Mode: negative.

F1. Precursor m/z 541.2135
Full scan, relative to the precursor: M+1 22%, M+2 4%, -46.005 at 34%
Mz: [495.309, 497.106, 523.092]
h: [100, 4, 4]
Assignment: Best ion formula, uncertain: C22H37O15-. This scan alone may not settle the call. Some main peaks are unassigned, so the spectrum may be mixed. Retention 27.5 min. Energy setting: 35.

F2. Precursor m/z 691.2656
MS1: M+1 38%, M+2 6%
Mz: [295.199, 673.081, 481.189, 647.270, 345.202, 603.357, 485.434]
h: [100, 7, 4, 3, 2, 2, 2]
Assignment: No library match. Candidate ion formulas, none certain: C40H39N2O9- (score 0.25, explains 50%). Retention 27.6 min. Energy setting: 35.

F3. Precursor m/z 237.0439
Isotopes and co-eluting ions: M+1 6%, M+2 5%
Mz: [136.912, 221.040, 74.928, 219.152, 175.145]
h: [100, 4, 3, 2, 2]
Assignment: Reads as inorganic or metal-containing ion. Retention 27.8 min. Energy setting: 35.

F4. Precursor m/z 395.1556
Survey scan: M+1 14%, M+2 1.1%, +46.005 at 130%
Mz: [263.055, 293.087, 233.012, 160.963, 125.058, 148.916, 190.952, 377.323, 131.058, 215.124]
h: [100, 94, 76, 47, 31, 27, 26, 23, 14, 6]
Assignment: Best ion formula, uncertain: C16H27O11-. Some main peaks are unassigned, so the spectrum may be mixed. Retention 28.0 min. Energy setting: 35.

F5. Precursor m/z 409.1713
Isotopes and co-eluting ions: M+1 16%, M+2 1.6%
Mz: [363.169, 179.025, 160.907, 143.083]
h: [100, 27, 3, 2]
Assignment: Composition C17H29O11-; not identified further. This scan alone may not settle the call. Retention 28.0 min. Energy setting: 35.

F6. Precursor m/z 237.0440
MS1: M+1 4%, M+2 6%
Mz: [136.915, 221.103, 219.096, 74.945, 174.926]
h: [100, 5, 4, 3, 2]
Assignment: Reads as inorganic or metal-containing ion. Retention 28.4 min. Energy setting: 35.

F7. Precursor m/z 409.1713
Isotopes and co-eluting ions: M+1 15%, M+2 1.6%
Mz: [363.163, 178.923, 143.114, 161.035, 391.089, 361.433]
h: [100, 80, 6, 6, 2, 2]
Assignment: Best ion formula, uncertain: C17H29O11-. This scan alone may not settle the call. Retention 28.5 min. Energy setting: 35.

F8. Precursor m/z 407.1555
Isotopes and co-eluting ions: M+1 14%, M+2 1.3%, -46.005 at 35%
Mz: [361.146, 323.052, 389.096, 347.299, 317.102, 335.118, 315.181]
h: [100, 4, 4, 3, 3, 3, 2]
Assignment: Best ion formula, uncertain: C17H27O11-. Retention 28.6 min. Energy setting: 35.

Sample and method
Listed for the study as a whole: Petroselinum crispum, blank sample
Instrument: LTQ-FT (Thermo Fisher Scientific)
Sample metadata: treatment: greenhouse grown; tissue: shoot; organism: Petroselinum crispum; cultivar: Paramount
Title: LC-MS analysis of parsley
